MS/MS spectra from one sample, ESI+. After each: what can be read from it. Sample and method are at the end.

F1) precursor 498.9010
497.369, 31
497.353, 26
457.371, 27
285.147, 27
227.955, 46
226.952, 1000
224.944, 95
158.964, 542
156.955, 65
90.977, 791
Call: Reads as salt cluster ion (C7H3O10F6Na6+). Elutes at 21.5 min.

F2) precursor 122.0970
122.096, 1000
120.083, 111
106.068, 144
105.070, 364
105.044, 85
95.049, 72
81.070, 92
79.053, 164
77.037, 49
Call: The ion is C8H12N+. A better scan would help confirm this. Elutes at 21.7 min.

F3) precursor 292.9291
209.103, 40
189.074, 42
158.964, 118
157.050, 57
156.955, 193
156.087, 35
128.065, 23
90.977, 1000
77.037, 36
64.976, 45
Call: Likely inorganic or metal-containing ion. Elutes at 21.5 min.

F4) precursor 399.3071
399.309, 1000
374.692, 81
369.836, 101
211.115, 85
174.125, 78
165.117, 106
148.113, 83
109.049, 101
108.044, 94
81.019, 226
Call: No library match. Formula: undetermined. Fragments with one fitting formula: 148.113 C10H14N+, 109.049 C3H9O4+. Elutes at 21.3 min.

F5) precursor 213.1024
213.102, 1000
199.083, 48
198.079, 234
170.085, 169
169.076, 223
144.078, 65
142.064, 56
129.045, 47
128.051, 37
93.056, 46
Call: Ion C13H13N2O+, likely [M+H]+ of C13H12N2O; structure open. A better scan would help confirm this. Elutes at 21.2 min.
Peak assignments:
213.102: C13H13N2O+ precursor
198.079: C12H10N2O+•
169.076: C11H9N2+ (C2H4O lost)
142.064: C10H8N+ (C3H5NO lost)
129.045: C8H5N2+ (C5H8O lost)
Candidates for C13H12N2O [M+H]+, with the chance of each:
32% Harmine, COc1ccc2c(c1)[nH]c1c(C)nccc12
7% 6-Methoxyharman, COc1ccc2[nH]c3c(C)nccc3c2c1
6% 7-methoxy-1-methyl-2H-pyrido[3,4-b]indole, COc1ccc2c3cc[nH]c(C)c-3nc2c1
55% not listed

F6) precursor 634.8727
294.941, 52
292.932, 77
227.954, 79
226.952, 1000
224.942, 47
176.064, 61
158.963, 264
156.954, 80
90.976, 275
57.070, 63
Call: Likely inorganic or metal-containing ion. Elutes at 21.4 min.

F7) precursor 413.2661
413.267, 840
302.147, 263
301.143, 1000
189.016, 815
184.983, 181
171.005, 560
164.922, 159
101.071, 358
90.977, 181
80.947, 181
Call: [M+Na]+ of C24H38O4; probably Diisooctyl phthalate, CC(C)CCCCCOC(=O)c1ccccc1C(=O)OCCCCCC(C)C or a near isomer. Elutes at 21.3 min.

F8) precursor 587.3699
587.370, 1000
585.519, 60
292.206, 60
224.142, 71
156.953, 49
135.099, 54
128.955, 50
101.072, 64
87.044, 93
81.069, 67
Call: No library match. Formula: undetermined. Fragments with one fitting formula: 101.072 C4H9N2O+, 87.044 C4H7O2+, 81.069 C6H9+. Elutes at 21.8 min.

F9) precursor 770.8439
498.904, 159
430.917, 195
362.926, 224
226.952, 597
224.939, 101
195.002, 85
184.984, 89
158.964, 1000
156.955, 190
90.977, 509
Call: Reads as salt cluster ion (C8H15O23P2Na10+). A better scan would help confirm this. Elutes at 21.7 min.

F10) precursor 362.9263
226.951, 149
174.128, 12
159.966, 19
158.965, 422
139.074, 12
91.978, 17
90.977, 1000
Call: Reads as salt cluster ion (C5H5O10Na6+). Elutes at 21.8 min.

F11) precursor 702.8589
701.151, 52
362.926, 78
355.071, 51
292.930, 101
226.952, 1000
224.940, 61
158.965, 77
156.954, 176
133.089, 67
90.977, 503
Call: Reads as salt cluster ion (C7H14O21P2Na9+). A better scan would help confirm this. Elutes at 21.4 min.

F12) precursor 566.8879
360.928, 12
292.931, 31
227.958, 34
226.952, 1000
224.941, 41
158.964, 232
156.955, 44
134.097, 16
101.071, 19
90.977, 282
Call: Likely inorganic or metal-containing ion. Elutes at 21.8 min.

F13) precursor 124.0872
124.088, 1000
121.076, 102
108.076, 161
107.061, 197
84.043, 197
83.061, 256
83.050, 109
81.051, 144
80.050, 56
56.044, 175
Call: The ion is C6H10N3+. Elutes at 21.8 min.

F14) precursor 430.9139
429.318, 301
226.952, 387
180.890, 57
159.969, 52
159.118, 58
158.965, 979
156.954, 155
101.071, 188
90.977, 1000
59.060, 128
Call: Reads as salt cluster ion (C6H6O12Na7+). Elutes at 21.4 min.

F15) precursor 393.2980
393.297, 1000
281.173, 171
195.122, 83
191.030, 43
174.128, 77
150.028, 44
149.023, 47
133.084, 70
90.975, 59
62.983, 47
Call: Tentative composition C22H42NaO4+. A better scan would help confirm this. Elutes at 21.3 min.

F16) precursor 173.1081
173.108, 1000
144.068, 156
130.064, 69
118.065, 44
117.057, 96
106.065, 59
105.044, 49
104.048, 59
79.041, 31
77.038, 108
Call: Tentative composition C11H13N2+. Elutes at 21.7 min.
Peak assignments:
173.108: C11H13N2+ precursor
144.068: C9H8N2+•
130.064: C9H8N+ (C2H5N lost)
118.065: C8H8N+ (C3H5N lost)
117.057: C8H7N+•
106.065: C7H8N+ (C4H5N lost)
105.044: C6H5N2+ (C5H8 lost)
77.038: C6H5+ (C5H8N2 lost)

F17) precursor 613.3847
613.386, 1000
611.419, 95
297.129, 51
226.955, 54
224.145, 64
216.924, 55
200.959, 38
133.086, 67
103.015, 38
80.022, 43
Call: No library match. Formula: undetermined. Elutes at 22.0 min.

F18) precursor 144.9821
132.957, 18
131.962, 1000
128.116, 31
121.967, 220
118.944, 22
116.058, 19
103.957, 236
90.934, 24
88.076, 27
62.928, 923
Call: Likely inorganic or metal-containing ion. Elutes at 21.9 min.

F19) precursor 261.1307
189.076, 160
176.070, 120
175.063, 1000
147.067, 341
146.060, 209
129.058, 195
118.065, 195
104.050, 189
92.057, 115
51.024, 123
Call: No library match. Formula: undetermined. Fragments with one fitting formula: 118.065 C8H8N+. Elutes at 21.6 min.

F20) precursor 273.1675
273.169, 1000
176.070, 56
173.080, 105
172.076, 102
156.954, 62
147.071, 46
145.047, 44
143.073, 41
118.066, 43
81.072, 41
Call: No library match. Formula: undetermined. Fragments with one fitting formula: 118.066 C8H8N+. Elutes at 21.7 min.

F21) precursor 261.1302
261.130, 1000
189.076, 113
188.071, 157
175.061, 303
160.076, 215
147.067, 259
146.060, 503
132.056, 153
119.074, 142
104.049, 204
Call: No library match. Formula: undetermined. Fragments with one fitting formula: 104.049 C7H6N+. Elutes at 22.0 min.

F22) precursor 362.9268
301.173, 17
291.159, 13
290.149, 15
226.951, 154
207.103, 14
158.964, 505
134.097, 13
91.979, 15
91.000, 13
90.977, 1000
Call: Likely inorganic or metal-containing ion. Elutes at 21.4 min.

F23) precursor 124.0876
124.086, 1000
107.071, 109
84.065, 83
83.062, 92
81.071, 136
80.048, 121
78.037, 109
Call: Tentative composition C6H10N3+. A better scan would help confirm this. Elutes at 21.5 min.

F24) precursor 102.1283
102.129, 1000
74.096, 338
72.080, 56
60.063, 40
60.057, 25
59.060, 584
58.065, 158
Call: The ion is C6H16N+. Elutes at 21.7 min.

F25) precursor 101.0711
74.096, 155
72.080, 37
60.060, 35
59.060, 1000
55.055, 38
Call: Ion C4H9N2O+, likely [M+H]+ of C4H8N2O; structure open. Elutes at 21.3 min.
Peak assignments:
59.060: C2H7N2+ (C2H2O lost)
Candidates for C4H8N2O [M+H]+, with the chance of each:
20% N-(1-aminoethylidene)acetamide, CC(=O)N=C(C)N
5% N-(methyliminomethyl)acetamide, CN=CNC(C)=O
75% not listed

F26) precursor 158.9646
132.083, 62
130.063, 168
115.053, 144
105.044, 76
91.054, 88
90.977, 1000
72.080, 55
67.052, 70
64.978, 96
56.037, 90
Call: Likely inorganic or metal-containing ion. Elutes at 21.8 min.

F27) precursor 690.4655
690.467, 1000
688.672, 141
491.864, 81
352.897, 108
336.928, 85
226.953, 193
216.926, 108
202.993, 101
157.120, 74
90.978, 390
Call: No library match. Formula: undetermined. Elutes at 21.9 min.

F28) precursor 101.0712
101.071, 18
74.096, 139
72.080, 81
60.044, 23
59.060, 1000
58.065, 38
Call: Ion C4H9N2O+, likely [M+H]+ of C4H8N2O; structure open. Class: Carboxylic acids and derivatives. Elutes at 21.7 min.
Peak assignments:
101.071: C4H9N2O+ precursor
59.060: C2H7N2+ (C2H2O lost)
Candidates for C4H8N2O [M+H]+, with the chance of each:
20% N-(1-aminoethylidene)acetamide, CC(=O)N=C(C)N
5% N-(methyliminomethyl)acetamide, CN=CNC(C)=O
75% not listed

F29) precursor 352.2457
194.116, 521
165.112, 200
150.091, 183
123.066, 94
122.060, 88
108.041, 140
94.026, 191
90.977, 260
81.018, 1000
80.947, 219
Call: Ion C18H35NNaO4+, likely [M+Na]+ of C18H35NO4; structure open. Elutes at 21.2 min.
Peak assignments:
194.116: C9H17NNaO2+ (C9H18O2 lost)
165.112: C7H17O4+ (C11H18NNa lost)
150.091: C9H12NO+
123.066: C4H11O4+
122.060: C7H8NO+
108.041: C4H7NNaO+
94.026: C3H5NNaO+
81.018: CH5O4+
Candidates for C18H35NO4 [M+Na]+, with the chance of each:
18% CCCCCCCCC1OOC(CCCCCCCC(N)=O)O1 (in silico)
82% not listed

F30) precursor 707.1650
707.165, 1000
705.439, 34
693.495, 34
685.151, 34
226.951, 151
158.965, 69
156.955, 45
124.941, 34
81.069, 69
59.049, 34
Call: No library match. Formula: undetermined. Fragments with one fitting formula: 59.049 C3H7O+. Elutes at 21.7 min.

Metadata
Organism or sample type: Pseudomonas aeruginosa
MS platform: timsTOF Pro
This injection: time: grown to OD600 about 2; method: reversed-phase C18 LC-MS, ESI positive, timsTOF Pro; extract: methanol; material: bacterial cell pellet; medium: LB medium; strain: isolate F1864
Data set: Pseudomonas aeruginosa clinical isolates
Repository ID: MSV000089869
